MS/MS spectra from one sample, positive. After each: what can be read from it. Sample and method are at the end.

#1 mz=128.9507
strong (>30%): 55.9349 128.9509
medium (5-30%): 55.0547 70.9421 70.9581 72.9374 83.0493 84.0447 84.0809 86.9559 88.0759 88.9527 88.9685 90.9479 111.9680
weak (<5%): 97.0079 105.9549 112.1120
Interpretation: Likely iron adduct ion: FeC2H3NO2+. RT 2.6 min.

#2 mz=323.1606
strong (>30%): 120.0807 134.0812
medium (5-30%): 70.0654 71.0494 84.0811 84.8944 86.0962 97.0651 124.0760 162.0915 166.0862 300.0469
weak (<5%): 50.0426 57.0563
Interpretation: Best ion formula, uncertain: C16H23N2O5+. RT 2.6 min.
Peak formulas, by exact mass: 166.0862: C9H12NO2+ | 162.0915: C10H12NO+ | 134.0812: C5H12NO3+ | 124.0760: C7H10NO+ | 120.0807: C8H10N+ | 97.0651: C6H9O+ | 86.0962: C5H12N+ | 84.0811: C5H10N+ | 71.0494: C4H7O+ | 70.0654: C4H8N+

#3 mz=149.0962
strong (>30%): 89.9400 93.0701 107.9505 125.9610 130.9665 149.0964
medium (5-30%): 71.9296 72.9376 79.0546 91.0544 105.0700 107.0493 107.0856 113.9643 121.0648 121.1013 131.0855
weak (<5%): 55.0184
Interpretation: Ion formula C10H13O+; adduct and structure open. RT 2.6 min.

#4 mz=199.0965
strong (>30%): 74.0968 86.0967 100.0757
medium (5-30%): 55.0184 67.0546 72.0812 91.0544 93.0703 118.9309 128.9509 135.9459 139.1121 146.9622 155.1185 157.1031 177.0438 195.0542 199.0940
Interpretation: Low-mass fragments fit 139.1121 C9H15O+, 93.0703 C7H9+, 91.0544 C7H7+, 67.0546 C5H7+, 55.0184 C3H3O+. RT 2.6 min.

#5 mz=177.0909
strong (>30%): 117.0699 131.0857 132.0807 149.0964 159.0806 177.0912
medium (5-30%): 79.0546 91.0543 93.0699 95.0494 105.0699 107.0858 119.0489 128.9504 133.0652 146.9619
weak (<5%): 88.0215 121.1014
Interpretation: Likely formula C11H12O2 ([M+H]+, ion C11H13O2+). RT 2.6 min.
Chance of each structure for C11H12O2 [M+H]+: tetracyclo[6.3.0.02,6.05,9]undecane-3,11-dione, O=C1CC2C3CC(=O)C4C3CC2C14 6% | 2,3a,5,6,7,7a-hexahydro-1H-cyclopenta[a]pentalene-3,4-dione, O=C1CCC2=C1C1C(=O)CCC1C2 4% | none of these 90%
Peak formulas, by exact mass: 177.0912: C11H13O2+ precursor | 159.0806: C11H11O+ (H2O lost) | 149.0964: C10H13O+ (CO lost) | 133.0652: C9H9O+ (C2H4O lost) | 131.0857: C10H11+ (CH2O2 lost) | 121.1014: C9H13+ (C2O2 lost) | 119.0489: C8H7O+ (C3H6O lost) | 117.0699: C9H9+ (C2H4O2 lost) | 107.0858: C8H11+ (C3H2O2 lost) | 105.0699: C8H9+ (C3H4O2 lost) | 95.0494: C6H7O+ (C5H6O lost) | 93.0699: C7H9+ (C4H4O2 lost) | 91.0543: C7H7+ (C4H6O2 lost) | 79.0546: C6H7+ (C5H6O2 lost)

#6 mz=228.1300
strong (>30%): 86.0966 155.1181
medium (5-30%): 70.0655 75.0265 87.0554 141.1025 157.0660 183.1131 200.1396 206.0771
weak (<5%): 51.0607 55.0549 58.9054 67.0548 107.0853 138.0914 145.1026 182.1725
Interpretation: Low-mass fragments fit 155.1181 C8H15N2O+, 87.0554 C3H7N2O+. RT 2.6 min.

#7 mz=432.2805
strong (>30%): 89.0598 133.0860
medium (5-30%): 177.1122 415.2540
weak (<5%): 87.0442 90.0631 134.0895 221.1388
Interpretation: Likely Nonaethylene glycol, OCCOCCOCCOCCOCCOCCOCCOCCOCCO (C18H38O10, [M+NH4]+). Class: Organooxygen compounds. RT 2.6 min.
Chance of each structure for C18H38O10 [M+NH4]+: Nonaethylene glycol, OCCOCCOCCOCCOCCOCCOCCOCCOCCO 88% | none of these 12%
Peak formulas, by exact mass: 415.2540: C18H39O10+ (NH3 lost) | 177.1122: C8H17O4+ from *CCOCCOCCOCCO | 133.0860: C6H13O3+ from *CCOCCOCCO | 89.0598: C4H9O2+ from *CCOCCO | 87.0442: C4H7O2+

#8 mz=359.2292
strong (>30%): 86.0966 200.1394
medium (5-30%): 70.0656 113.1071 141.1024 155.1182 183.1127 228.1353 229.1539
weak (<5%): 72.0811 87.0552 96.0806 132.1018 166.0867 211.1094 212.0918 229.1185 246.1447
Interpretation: Tentatively Leu-Asn-Ile, CCC(C)C(NC(=O)C(CC(N)=O)NC(=O)C(N)CC(C)C)C(=O)O or a related isomer (C16H30N4O5, [M+H]+). RT 2.6 min.
Chance of each structure for C16H30N4O5 [M+H]+: Leu-Asn-Ile, CCC(C)C(NC(=O)C(CC(N)=O)NC(=O)C(N)CC(C)C)C(=O)O 17% | Ile-Asn-Ile, CCC(C)C(N)C(=O)NC(CC(N)=O)C(=O)NC(C(=O)O)C(C)CC 12% | Ile-Asn-Leu, CCC(C)C(N)C(=O)NC(CC(N)=O)C(=O)NC(CC(C)C)C(=O)O 7% | Leu-Asn-Leu, CC(C)CC(N)C(=O)NC(CC(N)=O)C(=O)NC(CC(C)C)C(=O)O 6% | none of these 58%
Peak formulas, by exact mass: 229.1539: C11H21N2O3+ | 228.1353: C10H18N3O3+ | 200.1394: C9H18N3O2+ | 183.1127: C9H15N2O2+ | 155.1182: C8H15N2O+ | 141.1024: C7H13N2O+ | 113.1071: C6H13N2+ | 86.0966: C5H12N+ | 70.0656: C4H8N+

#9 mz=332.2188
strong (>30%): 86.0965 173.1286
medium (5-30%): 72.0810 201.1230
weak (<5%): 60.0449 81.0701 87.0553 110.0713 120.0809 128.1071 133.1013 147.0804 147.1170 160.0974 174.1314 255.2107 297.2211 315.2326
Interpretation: Tentatively Ser-Ile-Leu, CCC(C)C(NC(=O)C(N)CO)C(=O)NC(CC(C)C)C(=O)O or a related isomer (C15H29N3O5, [M+H]+). RT 2.6 min.
Chance of each structure for C15H29N3O5 [M+H]+: Ser-Ile-Ile, CCC(C)C(NC(=O)C(NC(=O)C(N)CO)C(C)CC)C(=O)O 16% | Ser-Ile-Leu, CCC(C)C(NC(=O)C(N)CO)C(=O)NC(CC(C)C)C(=O)O 10% | Ser-Leu-Leu, CC(C)CC(NC(=O)C(CC(C)C)NC(=O)C(N)CO)C(=O)O 4% | Ser-Leu-Ile, CCC(C)C(NC(=O)C(CC(C)C)NC(=O)C(N)CO)C(=O)O 4% | none of these 66%
Peak formulas, by exact mass: 201.1230: C9H17N2O3+ | 173.1286: C8H17N2O2+ | 128.1071: C7H14NO+ | 87.0553: C3H7N2O+ | 86.0965: C5H12N+ | 72.0810: C4H10N+ | 60.0449: C2H6NO+

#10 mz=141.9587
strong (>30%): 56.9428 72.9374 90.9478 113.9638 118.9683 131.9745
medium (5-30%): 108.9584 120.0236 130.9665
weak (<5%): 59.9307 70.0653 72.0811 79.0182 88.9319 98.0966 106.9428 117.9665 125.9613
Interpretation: Reads as inorganic or metal-containing ion. RT 2.6 min.

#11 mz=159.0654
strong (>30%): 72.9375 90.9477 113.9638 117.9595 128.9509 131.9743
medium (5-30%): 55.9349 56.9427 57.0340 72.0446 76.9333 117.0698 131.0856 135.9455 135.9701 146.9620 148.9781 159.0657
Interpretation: Best ion formula, uncertain: C7H11O4+. This scan alone may not settle the call. Some main peaks are unassigned, so the spectrum may be mixed. RT 2.6 min.

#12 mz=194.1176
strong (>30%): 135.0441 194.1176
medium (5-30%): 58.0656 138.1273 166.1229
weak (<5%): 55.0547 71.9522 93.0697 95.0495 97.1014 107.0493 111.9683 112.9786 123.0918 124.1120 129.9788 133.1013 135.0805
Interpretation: Tentatively (4-carboxyphenyl)methyl-trimethylazanium, C[N+](C)(C)Cc1ccc(C(=O)O)cc1 or a related isomer (C11H16NO2, [M]+). RT 2.6 min.
Chance of each structure for C11H16NO2 [M]+: (4-carboxyphenyl)methyl-trimethylazanium, C[N+](C)(C)Cc1ccc(C(=O)O)cc1 23% | (3-carboxyphenyl)methyl-trimethylazanium, C[N+](C)(C)Cc1cccc(C(=O)O)c1 6% | none of these 71%
Peak formulas, by exact mass: 194.1176: C11H16NO2+ precursor | 166.1229: C10H16NO+ (CO lost) | 138.1273: C9H16N+ (C2O2 lost) | 135.0441: C8H7O2+ (C3H9N lost) | 133.1013: C10H13+ (CH3NO2 lost) | 124.1120: C8H14N+ (C3H2O2 lost) | 107.0493: C7H7O+ (C4H9NO lost) | 97.1014: C7H13+ (C4H3NO2 lost) | 95.0495: C6H7O+ (C5H9NO lost) | 93.0697: C7H9+ | 58.0656: C3H8N+

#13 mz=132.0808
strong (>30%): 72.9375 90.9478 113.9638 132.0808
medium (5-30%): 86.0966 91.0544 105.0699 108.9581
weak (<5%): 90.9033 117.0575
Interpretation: Best ion formula, uncertain: C9H10N+. Some main peaks are unassigned, so the spectrum may be mixed. RT 2.7 min.

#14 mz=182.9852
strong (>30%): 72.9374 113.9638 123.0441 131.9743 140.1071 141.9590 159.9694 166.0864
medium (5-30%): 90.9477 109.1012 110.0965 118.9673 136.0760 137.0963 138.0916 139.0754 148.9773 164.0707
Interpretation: Likely iron adduct ion: FeC5H7N2O2+. This scan alone may not settle the call. RT 2.7 min.

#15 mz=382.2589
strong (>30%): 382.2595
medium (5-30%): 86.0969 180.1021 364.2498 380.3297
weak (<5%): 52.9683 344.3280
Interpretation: Best ion formula, uncertain: C21H36NO5+. RT 2.7 min.
Peak formulas, by exact mass: 382.2595: C21H36NO5+ precursor | 364.2498: C21H34NO4+ (H2O lost) | 180.1021: C10H14NO2+ | 86.0969: C5H12N+

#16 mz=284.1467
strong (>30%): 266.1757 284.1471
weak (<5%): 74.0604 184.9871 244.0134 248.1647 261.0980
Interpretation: Best ion formula, uncertain: C12H23NNaO5+. This ion alone may not settle the call. RT 2.7 min.

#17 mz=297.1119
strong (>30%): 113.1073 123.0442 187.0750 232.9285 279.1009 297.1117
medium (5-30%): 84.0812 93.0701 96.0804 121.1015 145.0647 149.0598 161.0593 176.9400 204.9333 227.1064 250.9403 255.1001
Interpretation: Likely formula C18H16O4 ([M+H]+, ion C18H17O4+). RT 2.7 min.
Peak formulas, by exact mass: 297.1117: C18H17O4+ precursor | 279.1009: C18H15O3+ (H2O lost) | 227.1064: C15H15O2+ (C3H2O2 lost) | 187.0750: C12H11O2+ | 161.0593: C10H9O2+ | 149.0598: C9H9O2+ | 145.0647: C10H9O+ | 123.0442: C7H7O2+ | 93.0701: C7H9+

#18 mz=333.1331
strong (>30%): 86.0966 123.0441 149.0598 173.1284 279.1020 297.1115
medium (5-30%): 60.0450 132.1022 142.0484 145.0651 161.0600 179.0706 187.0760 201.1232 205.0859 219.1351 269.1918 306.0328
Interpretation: Precursor loses 2 H2O to 297.1115, 3 H2O to 279.1020, C6H10O4 to 187.0760. Low-mass fragments fit 132.1022 C6H14NO2+, 123.0441 C7H7O2+, 86.0966 C5H12N+, 60.0450 C2H6NO+. Possible markers: 86.0966 (leucine or isoleucine immonium). RT 2.7 min.

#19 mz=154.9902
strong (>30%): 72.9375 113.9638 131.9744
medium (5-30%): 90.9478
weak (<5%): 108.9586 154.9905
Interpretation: Reads as inorganic or metal-containing ion. RT 2.7 min.

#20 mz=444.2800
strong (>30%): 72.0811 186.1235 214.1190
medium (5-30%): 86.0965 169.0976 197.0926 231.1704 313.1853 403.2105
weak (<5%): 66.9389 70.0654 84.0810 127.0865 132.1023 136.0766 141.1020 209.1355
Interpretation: Likely formula C20H37N5O6 ([M+H]+, ion C20H38N5O6+). RT 2.7 min.
Peak formulas, by exact mass: 231.1704: C11H23N2O3+ | 214.1190: C9H16N3O3+ | 197.0926: C9H13N2O3+ | 186.1235: C8H16N3O2+ | 169.0976: C8H13N2O2+ | 141.1020: C7H13N2O+ | 86.0965: C5H12N+ | 72.0811: C4H10N+

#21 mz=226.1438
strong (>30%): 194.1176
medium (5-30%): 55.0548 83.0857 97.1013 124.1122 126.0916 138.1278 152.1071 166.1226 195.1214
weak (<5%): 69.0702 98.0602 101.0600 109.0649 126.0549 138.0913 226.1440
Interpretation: Likely formula C12H19NO3 ([M+H]+, ion C12H20NO3+). RT 2.7 min.
Peak formulas, by exact mass: 226.1440: C12H20NO3+ precursor | 194.1176: C11H16NO2+ (CH4O lost) | 166.1226: C10H16NO+ (C2H4O2 lost) | 152.1071: C9H14NO+ (C3H6O2 lost) | 138.1278: C9H16N+ (C3H4O3 lost) | 126.0916: C7H12NO+ | 124.1122: C8H14N+ | 97.1013: C7H13+ | 83.0857: C6H11+ | 55.0548: C4H7+

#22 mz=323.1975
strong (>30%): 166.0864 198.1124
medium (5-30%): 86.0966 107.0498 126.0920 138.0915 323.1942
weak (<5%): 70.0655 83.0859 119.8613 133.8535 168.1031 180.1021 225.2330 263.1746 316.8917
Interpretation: Low-mass fragments fit 138.0915 C8H12NO+, 126.0920 C7H12NO+, 107.0498 C7H7O+, 86.0966 C5H12N+. Candidate ion formulas, none certain: C17H27N2O4+ (score 0.22, explains 81%). RT 2.7 min.

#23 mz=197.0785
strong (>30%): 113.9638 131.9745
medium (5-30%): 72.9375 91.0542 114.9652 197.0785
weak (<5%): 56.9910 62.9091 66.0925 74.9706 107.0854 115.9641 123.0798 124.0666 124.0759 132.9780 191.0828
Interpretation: Reads as inorganic or metal-containing ion. RT 2.7 min.

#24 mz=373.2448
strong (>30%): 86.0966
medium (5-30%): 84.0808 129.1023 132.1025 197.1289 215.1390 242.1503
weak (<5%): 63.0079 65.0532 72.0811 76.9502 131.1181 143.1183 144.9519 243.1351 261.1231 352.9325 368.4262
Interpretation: Tentatively Leu-Gln-Ile, CCC(C)C(NC(=O)C(CCC(N)=O)NC(=O)C(N)CC(C)C)C(=O)O or a related isomer (C17H32N4O5, [M+H]+). RT 2.7 min.
Peak formulas, by exact mass: 243.1351: C11H19N2O4+ | 242.1503: C11H20N3O3+ | 215.1390: C10H19N2O3+ | 197.1289: C10H17N2O2+ | 132.1025: C6H14NO2+ | 131.1181: C6H15N2O+ | 129.1023: C6H13N2O+ | 86.0966: C5H12N+ | 84.0808: C5H10N+

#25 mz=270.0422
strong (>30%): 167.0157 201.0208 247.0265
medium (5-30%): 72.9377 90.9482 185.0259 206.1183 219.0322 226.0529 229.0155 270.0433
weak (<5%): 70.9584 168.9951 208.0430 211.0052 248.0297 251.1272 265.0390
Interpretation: Likely iron adduct ion: FeC10H16NO4+. RT 2.7 min.

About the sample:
Source: Rattus norvegicus
Instrument: Q Exactive
Preparation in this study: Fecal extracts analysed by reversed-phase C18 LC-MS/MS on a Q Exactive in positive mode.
Material: feces
Treatment: prebiotic diet
Setting: normal light-dark cycle
Project: ONR Primary - Rat - fecal
Keywords: ONR, Stool, metabolomics, sleep, GNPS
Repository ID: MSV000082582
